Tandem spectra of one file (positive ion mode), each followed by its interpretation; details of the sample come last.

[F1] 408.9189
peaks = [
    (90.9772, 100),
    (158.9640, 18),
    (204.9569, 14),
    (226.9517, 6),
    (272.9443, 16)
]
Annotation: Likely inorganic or metal-containing ion. Confidence 0.80. Observed at 1.0 min.

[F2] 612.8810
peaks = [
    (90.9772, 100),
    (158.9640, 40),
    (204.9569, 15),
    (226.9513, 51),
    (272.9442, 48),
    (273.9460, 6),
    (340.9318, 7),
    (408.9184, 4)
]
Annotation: Likely inorganic or metal-containing ion. Confidence 0.80. Observed at 1.0 min.

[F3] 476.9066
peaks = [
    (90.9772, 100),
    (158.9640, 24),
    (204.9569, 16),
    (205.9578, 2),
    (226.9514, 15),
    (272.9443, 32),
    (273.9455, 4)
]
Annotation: Likely inorganic or metal-containing ion. Confidence 0.80. Observed at 1.0 min.

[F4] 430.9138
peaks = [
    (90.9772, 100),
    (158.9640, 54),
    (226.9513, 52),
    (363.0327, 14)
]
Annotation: Likely inorganic or metal-containing ion. Confidence 0.80. Observed at 1.0 min.

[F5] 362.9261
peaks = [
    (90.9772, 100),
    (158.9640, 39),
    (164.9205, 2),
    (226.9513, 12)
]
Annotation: Likely salt cluster ion: C5H5O10Na6+. Confidence 0.94. Observed at 1.0 min.

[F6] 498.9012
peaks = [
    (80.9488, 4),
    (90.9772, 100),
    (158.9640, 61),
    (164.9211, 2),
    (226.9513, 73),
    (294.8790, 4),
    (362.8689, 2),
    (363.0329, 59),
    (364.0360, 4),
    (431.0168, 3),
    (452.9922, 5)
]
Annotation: Likely salt cluster ion: C7H3O10F6Na6+. Confidence 0.96. Observed at 1.0 min.

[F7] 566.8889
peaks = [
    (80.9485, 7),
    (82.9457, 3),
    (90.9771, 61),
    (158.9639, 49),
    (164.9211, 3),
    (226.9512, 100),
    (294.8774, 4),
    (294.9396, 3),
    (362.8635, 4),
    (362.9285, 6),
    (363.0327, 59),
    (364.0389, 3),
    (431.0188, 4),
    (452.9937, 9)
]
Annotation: Likely inorganic or metal-containing ion. Confidence 0.80. Observed at 1.0 min.

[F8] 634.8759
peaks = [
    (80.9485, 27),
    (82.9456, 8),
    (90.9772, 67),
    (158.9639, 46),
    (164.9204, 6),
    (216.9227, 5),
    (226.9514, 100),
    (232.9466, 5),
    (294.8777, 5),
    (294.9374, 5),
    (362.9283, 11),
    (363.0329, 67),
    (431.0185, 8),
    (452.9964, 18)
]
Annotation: Likely inorganic or metal-containing ion. Confidence 0.80. Observed at 1.0 min.

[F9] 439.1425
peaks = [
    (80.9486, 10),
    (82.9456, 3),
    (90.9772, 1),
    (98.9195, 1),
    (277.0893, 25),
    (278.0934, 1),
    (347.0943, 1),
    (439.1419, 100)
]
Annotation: The ion is C15H28NaO13+. Possibly formed in the source. Observed at 1.0 min.

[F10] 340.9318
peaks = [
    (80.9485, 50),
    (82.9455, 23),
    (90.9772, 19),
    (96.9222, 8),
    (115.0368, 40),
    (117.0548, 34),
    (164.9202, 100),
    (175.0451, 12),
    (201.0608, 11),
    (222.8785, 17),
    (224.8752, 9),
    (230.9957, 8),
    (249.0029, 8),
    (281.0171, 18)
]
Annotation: By mass alone: 117.0548 C5H9O3+. No confident formula. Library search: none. Observed at 1.0 min.

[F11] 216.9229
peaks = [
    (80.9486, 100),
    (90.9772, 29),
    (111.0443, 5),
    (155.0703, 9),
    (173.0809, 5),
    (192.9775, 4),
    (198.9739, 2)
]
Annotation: Likely salt cluster ion: C2H2O4ClNa4+. Confidence 0.97. Observed at 1.0 min.

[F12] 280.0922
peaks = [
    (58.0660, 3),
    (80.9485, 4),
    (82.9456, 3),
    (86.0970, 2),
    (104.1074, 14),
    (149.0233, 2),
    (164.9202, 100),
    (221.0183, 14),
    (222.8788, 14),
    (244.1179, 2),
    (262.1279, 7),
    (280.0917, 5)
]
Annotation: The ion is C8H20NNaO6P+. This scan alone may not settle the call. Some main peaks are unassigned, so the spectrum may be mixed. Observed at 1.0 min.

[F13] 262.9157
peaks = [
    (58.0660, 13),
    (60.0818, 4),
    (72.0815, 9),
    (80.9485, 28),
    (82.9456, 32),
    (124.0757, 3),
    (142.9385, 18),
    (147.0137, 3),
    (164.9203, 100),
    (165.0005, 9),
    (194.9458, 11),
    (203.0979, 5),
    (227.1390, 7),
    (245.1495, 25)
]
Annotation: Likely inorganic or metal-containing ion. This scan alone may not settle the call. Confidence 0.56. Observed at 1.0 min.

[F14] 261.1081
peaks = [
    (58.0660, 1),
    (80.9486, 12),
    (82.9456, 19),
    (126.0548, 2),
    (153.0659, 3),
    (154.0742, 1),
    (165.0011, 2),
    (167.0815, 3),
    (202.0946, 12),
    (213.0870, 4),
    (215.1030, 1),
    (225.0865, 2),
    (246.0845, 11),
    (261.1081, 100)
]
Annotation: Best ion formula, uncertain: C10H17N2O6+. This scan alone may not settle the call. Observed at 1.0 min.

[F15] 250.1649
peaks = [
    (58.0659, 2, "C3H8N+"),
    (60.0816, 1),
    (73.0291, 2, "C3H5O2+"),
    (80.9485, 15),
    (82.9455, 4),
    (86.0607, 1),
    (87.0447, 3, "C4H7O2+"),
    (88.0763, 1),
    (99.0444, 1),
    (104.1074, 39, "C5H14NO+"),
    (105.1103, 1),
    (176.0918, 1),
    (232.1172, 2),
    (250.1647, 100, "precursor")
]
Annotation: Best ion formula, uncertain: C11H24NO5+. Confidence 0.55. Observed at 1.0 min.
Structure candidates for C11H24NO5 [M]+, most likely first: CC1OC(OCC[N+](C)(C)C)C(O)C(O)C1O (in silico) (13%) | none of these (87%)

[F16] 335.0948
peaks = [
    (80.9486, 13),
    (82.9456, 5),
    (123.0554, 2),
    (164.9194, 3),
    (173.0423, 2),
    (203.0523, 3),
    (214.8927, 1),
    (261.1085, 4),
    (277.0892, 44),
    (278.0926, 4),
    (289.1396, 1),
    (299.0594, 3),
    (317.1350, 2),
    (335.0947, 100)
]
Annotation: Likely formula C11H20O10 ([M+Na]+, ion C11H20NaO10+). Observed at 1.0 min.

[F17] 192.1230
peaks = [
    (74.0608, 28, "C3H8NO+"),
    (88.0762, 19, "C4H10NO+"),
    (98.0605, 19, "C5H8NO+ (loss of C3H10O3)"),
    (98.0969, 18, "C6H12N+ (loss of C2H6O4)"),
    (104.1074, 10, "C5H14NO+ (loss of C3H4O3)"),
    (118.0864, 33, "C5H12NO2+ (loss of C3H6O2)"),
    (128.0193, 11),
    (132.1019, 10, "C6H14NO2+ (loss of C2H4O2)"),
    (142.0862, 12, "C7H12NO2+ (loss of CH6O2)"),
    (156.1382, 13),
    (160.0967, 24),
    (174.1124, 32),
    (174.1487, 48),
    (192.1229, 100, "precursor")
]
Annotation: Likely formula C8H17NO4 ([M+H]+, ion C8H18NO4+). Confidence 0.93. Observed at 1.0 min.

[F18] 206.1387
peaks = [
    (60.0817, 11, "C3H10N+"),
    (80.9485, 17),
    (83.0498, 4, "C5H7O+"),
    (85.0290, 5, "C4H5O2+"),
    (88.0763, 7, "C4H10NO+"),
    (99.0445, 4, "C5H7O2+"),
    (101.0601, 3, "C5H9O2+"),
    (112.0759, 4, "C6H10NO+ (loss of C3H10O3)"),
    (132.1019, 6, "C6H14NO2+ (loss of C3H6O2)"),
    (156.1018, 4, "C8H14NO2+ (loss of CH6O2)"),
    (164.9203, 5),
    (174.1122, 3),
    (188.1279, 8),
    (206.1386, 100, "precursor")
]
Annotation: The ion is C9H20NO4+. Confidence 1.00. Observed at 1.1 min.
Structure candidates for C9H19NO4 [M+H]+, most likely first: 4-(dimethylamino)-2-methoxy-6-methyloxane-3,5-diol, COC1OC(C)C(O)C(N(C)C)C1O (4%) | 5-(dimethylamino)-2-methoxy-6-methyloxane-3,4-diol, COC1OC(C)C(N(C)C)C(O)C1O (4%) | COC1C(O)OC(C)C(O)C1N(C)C (in silico) (3%) | none of these (89%)

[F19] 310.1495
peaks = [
    (74.0608, 22, "C3H8NO+"),
    (80.9486, 10),
    (87.0446, 15, "C4H7O2+"),
    (95.0497, 8, "C6H7O+"),
    (98.0603, 11, "C5H8NO+"),
    (115.0392, 8, "C5H7O3+"),
    (116.0707, 15, "C5H10NO2+"),
    (117.0548, 17, "C5H9O3+"),
    (127.0390, 10, "C6H7O3+"),
    (130.0863, 48, "C6H12NO2+"),
    (131.0703, 7, "C6H11O3+"),
    (274.1285, 17, "C12H20NO6+ (loss of 2 H2O)"),
    (292.1386, 70),
    (310.1495, 100, "precursor")
]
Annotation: Likely formula C12H23NO8 ([M+H]+, ion C12H24NO8+). Confidence 0.98. Observed at 1.1 min.

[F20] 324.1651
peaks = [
    (58.0661, 23, "C3H8N+"),
    (74.0608, 16, "C3H8NO+"),
    (87.0447, 11, "C4H7O2+"),
    (88.0763, 14, "C4H10NO+"),
    (98.0605, 8, "C5H8NO+"),
    (118.0865, 13, "C5H12NO2+"),
    (130.0864, 21, "C6H12NO2+"),
    (144.1019, 12, "C7H14NO2+"),
    (160.0968, 29, "C7H14NO3+"),
    (178.1076, 8, "C7H16NO4+"),
    (288.1447, 9, "C13H22NO6+ (loss of 2 H2O)"),
    (292.1391, 8, "C12H22NO7+ (loss of CH4O)"),
    (306.1544, 38),
    (324.1650, 100, "precursor")
]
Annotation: Likely formula C13H25NO8 ([M+H]+, ion C13H26NO8+). Confidence 0.84. Observed at 1.1 min.

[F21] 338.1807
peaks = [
    (60.0816, 8, "C3H10N+"),
    (74.0607, 14, "C3H8NO+"),
    (85.0291, 14, "C4H5O2+"),
    (88.0763, 14, "C4H10NO+"),
    (98.0604, 12, "C5H8NO+"),
    (118.0864, 18, "C5H12NO2+"),
    (132.1020, 9, "C6H14NO2+"),
    (142.0863, 9, "C7H12NO2+"),
    (160.0966, 18),
    (164.9202, 31),
    (174.1124, 40),
    (192.1228, 31),
    (222.8789, 8),
    (338.1807, 100, "precursor")
]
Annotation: The ion is C14H28NO8+. Confidence 0.95. Observed at 1.1 min.

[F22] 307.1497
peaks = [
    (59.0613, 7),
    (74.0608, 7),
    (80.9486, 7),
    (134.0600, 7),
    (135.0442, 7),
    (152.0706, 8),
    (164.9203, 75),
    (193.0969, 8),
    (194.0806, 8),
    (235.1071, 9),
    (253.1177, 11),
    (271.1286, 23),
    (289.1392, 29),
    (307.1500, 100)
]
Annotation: Likely formula C12H22N2O7 ([M+H]+, ion C12H23N2O7+). Observed at 1.1 min.

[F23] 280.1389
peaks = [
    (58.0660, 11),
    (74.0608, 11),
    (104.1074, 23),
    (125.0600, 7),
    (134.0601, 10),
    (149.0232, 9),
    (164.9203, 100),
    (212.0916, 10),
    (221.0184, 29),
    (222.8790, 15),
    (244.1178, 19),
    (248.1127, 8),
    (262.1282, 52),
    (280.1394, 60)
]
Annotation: Precursor loses H2O to 262.1282, 2 H2O to 244.1178. By mass alone: 104.1074 C5H14NO+, 74.0608 C3H8NO+, 58.0660 C3H8N+. Commonly read as 104.1074 (choline), though other structures fit. No confident formula. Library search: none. Observed at 1.1 min.

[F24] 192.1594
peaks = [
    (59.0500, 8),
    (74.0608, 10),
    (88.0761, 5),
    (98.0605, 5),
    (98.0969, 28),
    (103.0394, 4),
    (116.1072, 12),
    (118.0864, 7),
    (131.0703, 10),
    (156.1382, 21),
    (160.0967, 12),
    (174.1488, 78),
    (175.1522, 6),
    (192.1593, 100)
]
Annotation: [M+H]+ of C9H21NO3, probably Triisopropanolamine, CC(O)CN(CC(C)O)CC(C)O. Observed at 1.1 min.

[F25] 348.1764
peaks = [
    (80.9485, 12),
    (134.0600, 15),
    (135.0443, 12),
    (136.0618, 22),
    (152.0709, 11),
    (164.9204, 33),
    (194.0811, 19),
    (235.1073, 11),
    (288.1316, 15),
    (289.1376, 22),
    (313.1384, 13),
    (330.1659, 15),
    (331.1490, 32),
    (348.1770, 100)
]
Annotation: Precursor loses NH3 to 331.1490, H2O to 330.1659, H2O + NH3 to 313.1384. No confident formula. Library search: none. Observed at 1.1 min.

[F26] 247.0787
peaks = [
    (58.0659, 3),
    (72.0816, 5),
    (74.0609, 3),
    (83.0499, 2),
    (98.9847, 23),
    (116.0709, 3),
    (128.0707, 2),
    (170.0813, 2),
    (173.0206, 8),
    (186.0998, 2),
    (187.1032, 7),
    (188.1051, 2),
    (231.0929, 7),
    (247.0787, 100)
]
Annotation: By mass alone: 116.0709 C5H10NO2+, 83.0499 C5H7O+. No confident formula. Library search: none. Observed at 1.1 min.

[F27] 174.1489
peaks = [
    (70.0659, 13, "C4H8N+"),
    (71.0499, 17, "C4H7O+"),
    (84.0450, 24, "C4H6NO+ (loss of C5H14O)"),
    (86.0606, 13, "C4H8NO+ (loss of C5H12O)"),
    (88.0763, 28, "C4H10NO+ (loss of C5H10O)"),
    (98.0606, 15),
    (98.0969, 21, "C6H12N+ (loss of C3H8O2)"),
    (112.0760, 16, "C6H10NO+ (loss of C3H10O)"),
    (113.0600, 17),
    (114.0553, 15),
    (114.0917, 15, "C6H12NO+ (loss of C3H8O)"),
    (116.0708, 30, "C5H10NO2+ (loss of C4H10)"),
    (156.1383, 20, "C9H18NO+ (loss of H2O)"),
    (174.1487, 100, "precursor")
]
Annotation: Best ion formula, uncertain: C9H20NO2+. This scan alone may not settle the call. Confidence 0.60. Observed at 1.1 min.

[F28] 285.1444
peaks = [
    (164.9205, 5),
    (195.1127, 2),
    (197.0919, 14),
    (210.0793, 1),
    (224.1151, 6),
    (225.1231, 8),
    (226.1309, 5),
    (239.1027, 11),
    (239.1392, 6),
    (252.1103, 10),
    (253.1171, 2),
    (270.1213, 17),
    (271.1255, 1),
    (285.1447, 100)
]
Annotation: Precursor loses CH2O2 to 239.1392, C2H6O to 239.1027, C2H4O2 to 225.1231. No confident formula. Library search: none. Observed at 1.1 min.

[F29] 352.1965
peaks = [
    (60.0817, 16, "C3H10N+"),
    (74.0608, 7, "C3H8NO+"),
    (83.0498, 9, "C5H7O+"),
    (85.0291, 11, "C4H5O2+"),
    (88.0762, 10, "C4H10NO+"),
    (97.0289, 6, "C5H5O2+"),
    (98.0605, 7, "C5H8NO+"),
    (99.0446, 6, "C5H7O2+"),
    (101.0601, 6, "C5H9O2+"),
    (112.0762, 8, "C6H10NO+"),
    (115.0392, 7, "C5H7O3+"),
    (174.1125, 25, "C8H16NO3+"),
    (334.1865, 7, "C15H28NO7+ (loss of H2O)"),
    (352.1969, 100, "precursor")
]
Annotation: Likely formula C15H29NO8 ([M+H]+, ion C15H30NO8+). This scan alone may not settle the call. Confidence 0.89. Observed at 1.1 min.

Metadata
Source given for the study: environmental samples
Preparation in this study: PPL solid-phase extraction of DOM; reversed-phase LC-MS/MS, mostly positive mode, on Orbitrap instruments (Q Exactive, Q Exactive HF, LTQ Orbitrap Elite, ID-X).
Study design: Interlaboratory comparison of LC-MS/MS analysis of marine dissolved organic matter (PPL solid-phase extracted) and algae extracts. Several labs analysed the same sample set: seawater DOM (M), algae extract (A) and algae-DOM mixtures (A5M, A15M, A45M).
This injection: method: laboratory 12; material: algae extract 45% in marine DOM; extract: PPL solid-phase extraction
Project: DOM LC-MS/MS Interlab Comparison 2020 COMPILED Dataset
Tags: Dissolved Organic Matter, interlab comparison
